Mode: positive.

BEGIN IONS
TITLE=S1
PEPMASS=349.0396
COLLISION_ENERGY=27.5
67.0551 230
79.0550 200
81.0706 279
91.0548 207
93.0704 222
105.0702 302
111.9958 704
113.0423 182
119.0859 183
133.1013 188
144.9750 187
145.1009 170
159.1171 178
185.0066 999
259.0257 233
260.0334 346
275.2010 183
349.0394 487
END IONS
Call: Fragments with one fitting formula: 133.1013 C10H13+, 119.0859 C9H11+, 105.0702 C8H9+, 93.0704 C7H9+, 91.0548 C7H7+. Commonly read as 91.0548 (benzyl or tropylium), though other structures fit. No confident formula. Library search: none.

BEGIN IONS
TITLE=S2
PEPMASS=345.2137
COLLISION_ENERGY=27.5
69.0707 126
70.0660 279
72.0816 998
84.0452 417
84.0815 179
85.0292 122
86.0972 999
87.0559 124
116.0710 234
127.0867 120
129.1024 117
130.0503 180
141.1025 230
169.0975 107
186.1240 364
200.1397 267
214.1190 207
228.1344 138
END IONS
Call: Fragments with one fitting formula: 169.0975 C8H13N2O2+, 141.1025 C7H13N2O+, 130.0503 C5H8NO3+, 129.1024 C6H13N2O+, 127.0867 C6H11N2O+, 116.0710 C5H10NO2+. No confident formula. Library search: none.

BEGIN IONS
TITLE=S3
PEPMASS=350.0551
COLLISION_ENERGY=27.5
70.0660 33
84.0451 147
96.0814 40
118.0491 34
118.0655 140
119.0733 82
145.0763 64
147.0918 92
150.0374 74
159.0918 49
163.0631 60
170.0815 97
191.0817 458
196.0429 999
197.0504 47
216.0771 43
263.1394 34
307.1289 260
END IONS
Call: Fragments with one fitting formula: 170.0815 C8H12NO3+, 147.0918 C9H11N2+, 145.0763 C9H9N2+, 118.0655 C8H8N+. No confident formula. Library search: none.

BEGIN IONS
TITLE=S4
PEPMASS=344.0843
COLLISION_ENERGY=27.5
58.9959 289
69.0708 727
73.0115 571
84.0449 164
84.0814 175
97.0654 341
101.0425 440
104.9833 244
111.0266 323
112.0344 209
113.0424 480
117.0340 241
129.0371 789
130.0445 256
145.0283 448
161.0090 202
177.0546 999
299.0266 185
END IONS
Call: Mass differences fit C2H7N to 299.0266. Fragments with one fitting formula: 97.0654 C6H9O+, 84.0449 C4H6NO+. Commonly read as 84.0449 (glutamate or glutamine fragment), though other structures fit. No confident formula. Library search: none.

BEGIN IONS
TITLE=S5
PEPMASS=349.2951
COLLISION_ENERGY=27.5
55.0551 31
57.0708 445 C4H9+
71.0864 276 C5H11+
73.0657 42 C4H9O+
79.0550 25
83.0861 29
85.1019 186 C6H13+
89.0604 999
99.1174 28
107.0708 84 C4H11O3+
123.0809 31
130.0866 32
133.0861 336
151.0962 49 C6H15O4+
177.1124 64
179.1435 34
195.1231 180 C8H19O5+
349.2941 29 C19H41O5+ precursor
END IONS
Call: [M+H]+ of C19H40O5; probably 2-[2-[2-(2-undecoxyethoxy)ethoxy]ethoxy]ethanol, CCCCCCCCCCCOCCOCCOCCOCCO or a near isomer. (p = 0.71).
Chance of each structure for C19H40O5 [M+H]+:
- 2-[2-[2-(2-undecoxyethoxy)ethoxy]ethoxy]ethanol, CCCCCCCCCCCOCCOCCOCCOCCO: 0.71
- none of these: 0.29

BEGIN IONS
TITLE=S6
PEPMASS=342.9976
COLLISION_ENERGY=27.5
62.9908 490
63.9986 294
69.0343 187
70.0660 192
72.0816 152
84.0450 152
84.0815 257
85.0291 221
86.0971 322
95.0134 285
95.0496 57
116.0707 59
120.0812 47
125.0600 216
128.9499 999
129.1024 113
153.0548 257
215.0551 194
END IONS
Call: Fragments with one fitting formula: 129.1024 C6H13N2O+, 125.0600 C7H9O2+, 116.0707 C5H10NO2+, 95.0496 C6H7O+, 95.0134 C5H3O2+. No confident formula. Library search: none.

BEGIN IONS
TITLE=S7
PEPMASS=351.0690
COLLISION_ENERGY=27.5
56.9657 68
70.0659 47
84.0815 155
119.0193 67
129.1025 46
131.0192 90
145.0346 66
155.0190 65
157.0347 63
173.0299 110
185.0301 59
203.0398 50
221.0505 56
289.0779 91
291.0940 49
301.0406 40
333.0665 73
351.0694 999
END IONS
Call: Fragments with one fitting formula: 129.1025 C6H13N2O+. No confident formula. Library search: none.

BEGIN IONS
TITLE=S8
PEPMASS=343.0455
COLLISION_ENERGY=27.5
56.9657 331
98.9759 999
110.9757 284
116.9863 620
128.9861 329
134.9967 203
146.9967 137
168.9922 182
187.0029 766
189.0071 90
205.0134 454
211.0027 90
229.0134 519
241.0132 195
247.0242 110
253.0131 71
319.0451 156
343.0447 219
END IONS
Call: Likely calcium adduct ion: CaC11H15N2O8+. (p = 0.70).

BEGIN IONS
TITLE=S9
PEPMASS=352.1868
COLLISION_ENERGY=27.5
55.0551 107 C4H7+
60.0453 170 C2H6NO+
70.0659 94 C4H8N+
72.0816 999 C4H10N+
84.0452 36
84.0814 97 C5H10N+
86.0971 144 C5H12N+
120.0811 464 C8H10N+
129.1025 56 C6H13N2O+
136.0621 238
136.0759 102 C8H10NO+
159.1129 187 C7H15N2O2+
166.0865 312 C9H12NO2+
187.1079 243 C8H15N2O3+
193.0976 30
207.1133 46 C11H15N2O2+
220.1196 214
253.1184 284 C12H17N2O4+ loss of C5H9NO
END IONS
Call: [M+H]+ of C17H25N3O5; probably Val-Ser-Phe, CC(C)C(N)C(=O)NC(CO)C(=O)NC(Cc1ccccc1)C(=O)O or a near isomer. Class: Polypeptides. (p = 0.72).
Chance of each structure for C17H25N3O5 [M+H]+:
- Val-Ser-Phe, CC(C)C(N)C(=O)NC(CO)C(=O)NC(Cc1ccccc1)C(=O)O: 0.72
- none of these: 0.28

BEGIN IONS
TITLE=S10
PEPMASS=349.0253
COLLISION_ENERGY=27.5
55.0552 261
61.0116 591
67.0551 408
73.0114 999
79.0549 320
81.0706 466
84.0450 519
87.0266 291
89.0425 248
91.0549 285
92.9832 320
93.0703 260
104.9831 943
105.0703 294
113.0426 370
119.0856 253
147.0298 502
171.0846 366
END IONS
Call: Fragments with one fitting formula: 119.0856 C9H11+, 105.0703 C8H9+, 93.0703 C7H9+, 84.0450 C4H6NO+. Commonly read as 84.0450 (glutamate or glutamine fragment), though other structures fit. No confident formula. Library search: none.

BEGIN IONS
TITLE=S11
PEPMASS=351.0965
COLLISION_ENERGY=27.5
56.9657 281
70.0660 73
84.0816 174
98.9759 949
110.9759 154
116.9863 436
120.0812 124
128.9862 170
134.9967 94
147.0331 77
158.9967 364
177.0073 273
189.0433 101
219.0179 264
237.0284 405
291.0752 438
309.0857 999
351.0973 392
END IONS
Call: Likely calcium adduct ion: CaC12H23O9+. (p = 0.72).

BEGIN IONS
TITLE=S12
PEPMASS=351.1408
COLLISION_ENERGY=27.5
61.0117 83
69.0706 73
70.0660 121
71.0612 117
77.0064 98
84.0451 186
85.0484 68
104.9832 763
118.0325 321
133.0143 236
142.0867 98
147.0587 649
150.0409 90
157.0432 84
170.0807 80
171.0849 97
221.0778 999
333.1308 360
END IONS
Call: Mass differences fit H2O to 333.1308. Fragments with one fitting formula: 142.0867 C7H12NO2+. Candidate ion formulas, none certain: C14H27N2O4S2+ 0.32. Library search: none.

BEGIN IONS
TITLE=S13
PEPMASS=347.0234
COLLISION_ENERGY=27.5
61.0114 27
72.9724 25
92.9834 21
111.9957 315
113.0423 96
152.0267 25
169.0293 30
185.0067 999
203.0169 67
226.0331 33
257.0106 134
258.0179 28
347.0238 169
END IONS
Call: Candidate ion formulas, none certain: C11H16NaO7S2+ 0.10. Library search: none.

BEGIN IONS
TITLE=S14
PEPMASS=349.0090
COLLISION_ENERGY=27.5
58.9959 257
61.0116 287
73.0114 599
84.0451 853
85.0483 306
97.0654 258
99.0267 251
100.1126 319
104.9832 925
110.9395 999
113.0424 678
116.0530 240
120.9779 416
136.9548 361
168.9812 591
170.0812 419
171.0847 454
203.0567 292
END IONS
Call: Fragments with one fitting formula: 100.1126 C6H14N+, 97.0654 C6H9O+. No confident formula. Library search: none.

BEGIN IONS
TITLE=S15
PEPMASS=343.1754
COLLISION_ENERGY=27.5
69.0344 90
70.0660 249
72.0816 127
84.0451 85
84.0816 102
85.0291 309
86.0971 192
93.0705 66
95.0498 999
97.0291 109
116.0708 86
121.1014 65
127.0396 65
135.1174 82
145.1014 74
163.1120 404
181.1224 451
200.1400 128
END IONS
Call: Mass differences fit C6H10O5 to 181.1224, C6H12O6 to 163.1120. Fragments with one fitting formula: 163.1120 C11H15O+, 145.1014 C11H13+, 135.1174 C10H15+, 127.0396 C6H7O3+, 121.1014 C9H13+, 116.0708 C5H10NO2+, 95.0498 C6H7O+. No confident formula. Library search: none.

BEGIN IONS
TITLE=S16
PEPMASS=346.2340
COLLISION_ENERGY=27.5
56.0504 92 C3H6N+
58.0661 42 C3H8N+
69.0707 88 C5H9+
70.0659 45 C4H8N+
72.0816 44 C4H10N+
74.0609 229 C3H8NO+
84.0451 81 C4H6NO+
84.0814 31
86.0971 644 C5H12N+
101.0715 204 C4H9N2O+
120.0811 29
124.1125 23
132.1026 24
142.1228 118 C8H16NO+
143.1182 67 C7H15N2O+
146.1180 38
187.1443 999 C9H19N2O2+
215.1393 232 C10H19N2O3+
END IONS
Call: Tentatively Thr-Leu-Ile, CCC(C)C(NC(=O)C(CC(C)C)NC(=O)C(N)C(C)O)C(=O)O or a related isomer (C16H31N3O5, [M+H]+). (p = 0.52).
Chance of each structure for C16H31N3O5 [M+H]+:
- Thr-Ile-Ile, CCC(C)C(NC(=O)C(NC(=O)C(N)C(C)O)C(C)CC)C(=O)O: 0.13
- Thr-Ile-Leu, CCC(C)C(NC(=O)C(N)C(C)O)C(=O)NC(CC(C)C)C(=O)O: 0.07
- Thr-Leu-Ile, CCC(C)C(NC(=O)C(CC(C)C)NC(=O)C(N)C(C)O)C(=O)O: 0.05
- none of these: 0.75

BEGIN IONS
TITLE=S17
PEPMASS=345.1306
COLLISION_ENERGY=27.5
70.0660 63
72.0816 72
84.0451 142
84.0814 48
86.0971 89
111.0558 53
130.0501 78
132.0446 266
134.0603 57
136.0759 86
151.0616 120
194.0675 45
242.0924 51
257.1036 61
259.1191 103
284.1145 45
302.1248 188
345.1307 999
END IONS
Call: Mass differences fit HNCO to 302.1248. Fragments with one fitting formula: 151.0616 C6H7N4O+, 136.0759 C8H10NO+, 130.0501 C5H8NO3+, 111.0558 C5H7N2O+. Commonly read as 136.0759 (tyrosine immonium), though other structures fit. No confident formula. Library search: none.

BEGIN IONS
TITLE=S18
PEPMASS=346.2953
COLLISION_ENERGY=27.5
55.0551 179 C4H7+
57.0709 229 C4H9+
60.0453 999 C2H6NO+
67.0552 346 C5H7+
69.0708 228 C5H9+
79.0549 283 C6H7+
81.0706 314 C6H9+
86.0606 240 C4H8NO+
93.0705 286 C7H9+
95.0861 364 C7H11+
113.0422 185
121.1016 186 C9H13+
265.2530 320 C18H33O+ loss of CH7NO3
282.2794 738 C18H36NO+ loss of CH2O2 + H2O
292.2638 233 C19H34NO+ loss of 3 H2O
300.2899 249 C18H38NO2+ loss of CH2O2
310.2737 300 C19H36NO2+ loss of 2 H2O
328.2850 355 C19H38NO3+ loss of H2O
END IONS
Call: Tentatively N-[(2S,3S,4R)-1,3,4-trihydroxyoctadecan-2-yl]formamide, CCCCCCCCCCCCCCC(O)C(O)C(CO)NC=O or a related isomer (C19H39NO4, [M+H]+). (p = 0.50).
Chance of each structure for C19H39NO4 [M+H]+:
- N-[(2S,3S,4R)-1,3,4-trihydroxyoctadecan-2-yl]formamide, CCCCCCCCCCCCCCC(O)C(O)C(CO)NC=O: 0.11
- none of these: 0.89

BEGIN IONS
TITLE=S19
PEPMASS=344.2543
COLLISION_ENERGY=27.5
55.0552 45 C4H7+
69.0707 54 C5H9+
70.0660 42 C4H8N+
72.0816 503 C4H10N+
86.0971 999 C5H12N+
122.0274 20
165.0911 24
185.1650 508 C10H21N2O+
199.1807 33
213.1599 193 C11H21N2O2+
245.1866 43 C12H25N2O3+ loss of C5H9NO
326.2328 20
END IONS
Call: Tentatively Val-Leu-Ile, CCC(C)C(NC(=O)C(CC(C)C)NC(=O)C(N)C(C)C)C(=O)O or a related isomer (C17H33N3O4, [M+H]+). (p = 0.52).
Chance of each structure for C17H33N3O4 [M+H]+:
- Val-Ile-Ile, CCC(C)C(NC(=O)C(NC(=O)C(N)C(C)C)C(C)CC)C(=O)O: 0.06
- Val-Ile-Leu, CCC(C)C(NC(=O)C(N)C(C)C)C(=O)NC(CC(C)C)C(=O)O: 0.04
- Val-Leu-Ile, CCC(C)C(NC(=O)C(CC(C)C)NC(=O)C(N)C(C)C)C(=O)O: 0.03
- none of these: 0.87

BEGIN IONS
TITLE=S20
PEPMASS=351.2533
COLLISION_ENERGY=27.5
67.0551 477 C5H7+
79.0549 700 C6H7+
81.0706 834 C6H9+
91.0548 568 C7H7+
93.0705 863 C7H9+
95.0862 462 C7H11+
105.0704 645 C8H9+
107.0860 557 C8H11+
119.0859 591 C9H11+
121.1015 458 C9H13+
133.1014 475 C10H13+
135.1170 462 C10H15+
137.0599 999 C8H9O2+
147.1169 542 C11H15+
161.1327 412 C12H17+
241.1951 371 C18H25+
259.2060 952 C18H27O+ loss of C3H8O3
351.2535 640 C21H35O4+ precursor
END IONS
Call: A weak lead: MG 18:4, C21H34O4, [M+H]+. (p = 0.53).

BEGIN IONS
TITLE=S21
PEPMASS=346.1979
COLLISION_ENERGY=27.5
55.0551 72 C4H7+
56.9657 28
70.0660 63 C4H8N+
72.0816 999 C4H10N+
84.0451 68 C4H6NO+
84.0815 55 C5H10N+
85.0290 23
86.0971 84 C5H12N+
98.9759 26
102.0556 20
129.1026 32
130.0502 42 C5H8NO3+
147.0766 20
148.0606 88 C5H10NO4+
171.1494 309 C9H19N2O+
199.1443 167 C10H19N2O2+
247.1293 56 C10H19N2O5+ loss of C5H9NO
END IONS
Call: Tentatively Val-Val-Glu, CC(C)C(N)C(=O)NC(C(=O)NC(CCC(=O)O)C(=O)O)C(C)C or a related isomer (C15H27N3O6, [M+H]+). Class: Polypeptides. (p = 0.63).
Chance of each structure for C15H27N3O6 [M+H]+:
- Val-Val-Glu, CC(C)C(N)C(=O)NC(C(=O)NC(CCC(=O)O)C(=O)O)C(C)C: 0.63
- none of these: 0.37

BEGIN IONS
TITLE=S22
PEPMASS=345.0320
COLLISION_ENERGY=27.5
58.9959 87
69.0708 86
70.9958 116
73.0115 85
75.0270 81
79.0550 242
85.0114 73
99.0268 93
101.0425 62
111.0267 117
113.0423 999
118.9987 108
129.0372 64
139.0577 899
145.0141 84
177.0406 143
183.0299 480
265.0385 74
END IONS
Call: Candidate ion formulas, none certain: C11H13N4O5S2+ 0.18. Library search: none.

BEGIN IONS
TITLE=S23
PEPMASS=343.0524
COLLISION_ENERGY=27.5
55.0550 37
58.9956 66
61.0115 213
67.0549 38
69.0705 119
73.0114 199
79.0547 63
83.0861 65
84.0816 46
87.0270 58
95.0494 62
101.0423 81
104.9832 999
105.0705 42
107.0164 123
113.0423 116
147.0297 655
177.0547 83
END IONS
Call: Fragments with one fitting formula: 95.0494 C6H7O+, 83.0861 C6H11+, 79.0547 C6H7+. No confident formula. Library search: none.

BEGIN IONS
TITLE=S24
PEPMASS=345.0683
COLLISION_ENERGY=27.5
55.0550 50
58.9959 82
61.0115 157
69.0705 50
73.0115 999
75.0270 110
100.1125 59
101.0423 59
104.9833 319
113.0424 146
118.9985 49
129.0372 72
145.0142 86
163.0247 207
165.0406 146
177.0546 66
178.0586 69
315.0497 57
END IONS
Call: Fragments with one fitting formula: 165.0406 C6H5N4O2+, 100.1125 C6H14N+. No confident formula. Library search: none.

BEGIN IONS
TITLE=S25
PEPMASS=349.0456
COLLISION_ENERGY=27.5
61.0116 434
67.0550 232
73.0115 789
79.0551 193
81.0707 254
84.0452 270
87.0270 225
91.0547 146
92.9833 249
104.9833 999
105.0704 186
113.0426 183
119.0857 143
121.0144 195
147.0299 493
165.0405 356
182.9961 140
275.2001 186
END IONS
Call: Fragments with one fitting formula: 165.0405 C6H5N4O2+, 119.0857 C9H11+, 105.0704 C8H9+, 91.0547 C7H7+. No confident formula. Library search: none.

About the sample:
Study organism: Allium macrostemon
MS platform: Q Exactive
Title: Reference metabolome of Allium macrostemon, several tissues, redundant spectra removed
